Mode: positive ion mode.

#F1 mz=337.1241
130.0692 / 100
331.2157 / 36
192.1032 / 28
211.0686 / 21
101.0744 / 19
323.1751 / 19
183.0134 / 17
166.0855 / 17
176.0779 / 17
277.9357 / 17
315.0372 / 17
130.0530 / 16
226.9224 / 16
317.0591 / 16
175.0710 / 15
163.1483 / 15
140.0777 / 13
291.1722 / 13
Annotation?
Losses from the precursor: C6H10O5 to 175.0710. Observed at 1.1 min.

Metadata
Source: Homo sapiens
MS platform: impact
Method: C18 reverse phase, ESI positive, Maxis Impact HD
Material: feces
Clinical group: healthy
Time: day 2
Extract: ethanol-water (9:1)
Project: Malawi Legume Study
Tags: Stool, metabolomics
